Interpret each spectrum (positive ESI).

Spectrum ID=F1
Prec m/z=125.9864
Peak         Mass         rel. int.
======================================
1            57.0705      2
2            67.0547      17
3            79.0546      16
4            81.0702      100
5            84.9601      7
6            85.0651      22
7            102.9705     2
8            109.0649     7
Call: Reads as calcium adduct ion (CaC3H4NO2+). RT = 9.6 min

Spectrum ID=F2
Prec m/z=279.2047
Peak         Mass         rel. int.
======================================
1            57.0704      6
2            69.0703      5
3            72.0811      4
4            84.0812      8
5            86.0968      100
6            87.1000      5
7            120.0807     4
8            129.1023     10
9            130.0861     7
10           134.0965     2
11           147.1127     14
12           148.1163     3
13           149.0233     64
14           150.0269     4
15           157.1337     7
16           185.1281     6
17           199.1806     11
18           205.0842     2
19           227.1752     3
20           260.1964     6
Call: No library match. No confident formula. Fragments with one fitting formula: 147.1127 C6H15N2O2+, 130.0861 C6H12NO2+, 129.1023 C6H13N2O+, 86.0968 C5H12N+, 84.0812 C5H10N+. Possible markers: 86.0968 (leucine or isoleucine immonium). RT = 9.6 min

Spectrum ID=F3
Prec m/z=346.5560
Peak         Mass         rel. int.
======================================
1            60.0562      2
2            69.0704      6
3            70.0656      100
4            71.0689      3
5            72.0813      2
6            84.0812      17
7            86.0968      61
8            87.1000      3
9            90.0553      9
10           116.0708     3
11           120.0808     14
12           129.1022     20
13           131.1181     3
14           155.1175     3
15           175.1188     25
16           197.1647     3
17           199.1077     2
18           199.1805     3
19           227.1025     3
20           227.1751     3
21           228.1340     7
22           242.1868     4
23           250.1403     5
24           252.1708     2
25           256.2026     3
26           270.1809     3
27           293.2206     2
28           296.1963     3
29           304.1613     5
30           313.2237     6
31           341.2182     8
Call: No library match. No confident formula. Fragments with one fitting formula: 129.1022 C6H13N2O+, 120.0808 C8H10N+, 86.0968 C5H12N+, 84.0812 C5H10N+, 70.0656 C4H8N+. Possible markers: 86.0968 (leucine or isoleucine immonium), 84.0812 (lysine or pipecolate immonium), 70.0656 (proline immonium). RT = 9.6 min

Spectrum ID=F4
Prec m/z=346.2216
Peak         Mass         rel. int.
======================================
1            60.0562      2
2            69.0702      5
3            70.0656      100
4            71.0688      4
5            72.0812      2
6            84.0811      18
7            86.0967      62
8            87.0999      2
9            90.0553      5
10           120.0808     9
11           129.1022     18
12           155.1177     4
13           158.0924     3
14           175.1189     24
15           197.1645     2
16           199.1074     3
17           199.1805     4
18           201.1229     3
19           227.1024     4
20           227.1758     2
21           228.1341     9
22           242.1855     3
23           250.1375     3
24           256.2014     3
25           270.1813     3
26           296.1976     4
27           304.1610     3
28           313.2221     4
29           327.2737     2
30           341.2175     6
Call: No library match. Formula candidates: C17H32NO6+ 0.46. Fragments with one fitting formula: 129.1022 C6H13N2O+, 120.0808 C8H10N+, 86.0967 C5H12N+, 84.0811 C5H10N+, 70.0656 C4H8N+. Possible markers: 86.0967 (leucine or isoleucine immonium), 84.0811 (lysine or pipecolate immonium), 70.0656 (proline immonium). RT = 9.6 min

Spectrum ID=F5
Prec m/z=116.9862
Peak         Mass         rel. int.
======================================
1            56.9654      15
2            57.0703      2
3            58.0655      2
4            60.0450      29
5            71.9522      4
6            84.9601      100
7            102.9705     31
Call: Likely inorganic or metal-containing ion. RT = 9.5 min

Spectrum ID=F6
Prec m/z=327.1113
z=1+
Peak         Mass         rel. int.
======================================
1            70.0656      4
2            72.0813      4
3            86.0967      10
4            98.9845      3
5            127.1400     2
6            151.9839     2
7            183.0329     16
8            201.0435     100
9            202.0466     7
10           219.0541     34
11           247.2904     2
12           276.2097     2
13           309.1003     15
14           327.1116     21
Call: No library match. No confident formula. Losses from the precursor: H2O to 309.1003. Fragments with one fitting formula: 86.0967 C5H12N+. RT = 9.6 min

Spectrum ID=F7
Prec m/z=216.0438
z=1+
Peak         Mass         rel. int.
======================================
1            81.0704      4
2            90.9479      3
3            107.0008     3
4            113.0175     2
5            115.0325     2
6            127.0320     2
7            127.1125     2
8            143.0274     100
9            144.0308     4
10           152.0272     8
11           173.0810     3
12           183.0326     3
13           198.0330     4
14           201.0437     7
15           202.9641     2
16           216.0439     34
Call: Assigned ions: 198.0330 C7H8N3O2S+, 152.0272 C6H6N3S+, 143.0274 C5H7N2OS+. Best ion formula, uncertain: C7H10N3O3S+. RT = 9.6 min

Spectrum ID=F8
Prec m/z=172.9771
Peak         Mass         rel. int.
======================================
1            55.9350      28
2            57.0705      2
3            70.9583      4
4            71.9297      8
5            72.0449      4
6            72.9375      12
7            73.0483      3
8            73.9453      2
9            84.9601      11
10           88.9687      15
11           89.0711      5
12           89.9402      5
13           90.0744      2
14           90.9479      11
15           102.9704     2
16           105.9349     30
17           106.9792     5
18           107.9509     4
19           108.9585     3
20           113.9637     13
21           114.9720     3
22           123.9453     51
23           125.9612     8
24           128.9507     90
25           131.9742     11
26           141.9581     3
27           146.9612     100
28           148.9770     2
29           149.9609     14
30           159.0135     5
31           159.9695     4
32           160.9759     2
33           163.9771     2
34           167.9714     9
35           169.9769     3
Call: Likely inorganic or metal-containing ion. RT = 9.5 min

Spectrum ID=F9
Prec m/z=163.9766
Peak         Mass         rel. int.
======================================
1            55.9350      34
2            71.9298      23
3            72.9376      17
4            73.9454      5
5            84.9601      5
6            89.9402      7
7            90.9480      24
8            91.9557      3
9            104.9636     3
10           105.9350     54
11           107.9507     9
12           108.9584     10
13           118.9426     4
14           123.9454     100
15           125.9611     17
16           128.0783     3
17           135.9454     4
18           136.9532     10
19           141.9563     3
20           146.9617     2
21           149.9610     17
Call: Likely inorganic or metal-containing ion. RT = 9.5 min

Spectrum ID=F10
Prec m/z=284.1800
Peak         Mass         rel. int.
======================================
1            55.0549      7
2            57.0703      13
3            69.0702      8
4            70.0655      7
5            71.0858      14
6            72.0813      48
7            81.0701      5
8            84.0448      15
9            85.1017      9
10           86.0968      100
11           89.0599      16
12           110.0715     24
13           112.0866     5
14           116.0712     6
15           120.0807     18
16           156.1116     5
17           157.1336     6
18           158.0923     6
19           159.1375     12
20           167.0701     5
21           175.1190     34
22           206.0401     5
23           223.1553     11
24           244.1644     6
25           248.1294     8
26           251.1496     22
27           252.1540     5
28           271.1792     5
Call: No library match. No confident formula. Fragments with one fitting formula: 120.0807 C8H10N+, 110.0715 C5H8N3+, 89.0599 C4H9O2+, 86.0968 C5H12N+, 72.0813 C4H10N+. Possible markers: 120.0807 (phenylalanine immonium), 110.0715 (histidine immonium), 89.0599 (polyethylene glycol unit). RT = 9.6 min

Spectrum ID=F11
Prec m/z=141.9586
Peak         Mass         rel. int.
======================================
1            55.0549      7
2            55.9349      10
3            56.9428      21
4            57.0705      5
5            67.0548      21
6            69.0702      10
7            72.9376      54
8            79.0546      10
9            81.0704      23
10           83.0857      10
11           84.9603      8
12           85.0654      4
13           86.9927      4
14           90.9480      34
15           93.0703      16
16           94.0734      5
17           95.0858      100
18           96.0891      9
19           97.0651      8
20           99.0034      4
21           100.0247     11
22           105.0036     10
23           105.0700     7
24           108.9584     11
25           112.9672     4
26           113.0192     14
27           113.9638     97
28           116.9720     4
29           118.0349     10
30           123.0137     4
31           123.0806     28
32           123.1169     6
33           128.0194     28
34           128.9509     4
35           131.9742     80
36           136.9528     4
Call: Reads as iron adduct ion (FeC3H4NO2+). RT = 9.6 min

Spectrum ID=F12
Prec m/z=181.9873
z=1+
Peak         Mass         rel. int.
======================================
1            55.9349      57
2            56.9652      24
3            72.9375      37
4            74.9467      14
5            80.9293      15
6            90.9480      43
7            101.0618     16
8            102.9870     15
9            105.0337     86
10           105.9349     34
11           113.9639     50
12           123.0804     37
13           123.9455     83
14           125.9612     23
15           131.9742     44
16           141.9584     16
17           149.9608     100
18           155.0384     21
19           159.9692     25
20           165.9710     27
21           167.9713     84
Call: Likely inorganic or metal-containing ion. RT = 9.5 min

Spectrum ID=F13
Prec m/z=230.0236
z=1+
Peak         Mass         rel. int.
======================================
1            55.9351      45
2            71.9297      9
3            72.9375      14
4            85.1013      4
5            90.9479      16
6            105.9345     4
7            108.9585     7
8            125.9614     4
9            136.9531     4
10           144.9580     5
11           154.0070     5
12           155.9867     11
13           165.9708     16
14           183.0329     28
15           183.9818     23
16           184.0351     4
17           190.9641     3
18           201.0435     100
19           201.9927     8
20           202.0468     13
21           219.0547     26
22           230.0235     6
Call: Reads as iron adduct ion (FeC9H13NONa+). RT = 9.6 min

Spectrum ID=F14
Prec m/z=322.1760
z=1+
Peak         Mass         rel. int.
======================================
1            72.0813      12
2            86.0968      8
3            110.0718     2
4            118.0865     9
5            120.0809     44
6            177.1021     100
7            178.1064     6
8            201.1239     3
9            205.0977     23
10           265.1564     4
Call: Likely Gly-Phe-Val, CC(C)C(NC(=O)C(Cc1ccccc1)NC(=O)CN)C(=O)O or a close isomer (C16H23N3O4, [M+H]+). Class: Carboxylic acids and derivatives. RT = 9.6 min.
Possible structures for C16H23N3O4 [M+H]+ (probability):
  0.75 Gly-Phe-Val, CC(C)C(NC(=O)C(Cc1ccccc1)NC(=O)CN)C(=O)O
  0.25 other

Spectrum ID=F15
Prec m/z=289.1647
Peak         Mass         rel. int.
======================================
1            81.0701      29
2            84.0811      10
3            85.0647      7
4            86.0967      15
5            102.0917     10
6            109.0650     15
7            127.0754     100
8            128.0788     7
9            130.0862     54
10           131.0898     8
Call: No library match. No confident formula. Fragments with one fitting formula: 130.0862 C6H12NO2+, 127.0754 C7H11O2+, 109.0650 C7H9O+, 86.0967 C5H12N+, 81.0701 C6H9+. RT = 9.5 min

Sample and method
Source: Pavona decussata
Instrument: ThermoTM Q-ExactiveTM mass spectrometer
Study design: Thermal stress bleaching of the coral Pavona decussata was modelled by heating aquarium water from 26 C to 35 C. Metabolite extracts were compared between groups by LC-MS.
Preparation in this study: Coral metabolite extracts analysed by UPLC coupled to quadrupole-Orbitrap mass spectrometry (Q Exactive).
Sample: material: coral
Title: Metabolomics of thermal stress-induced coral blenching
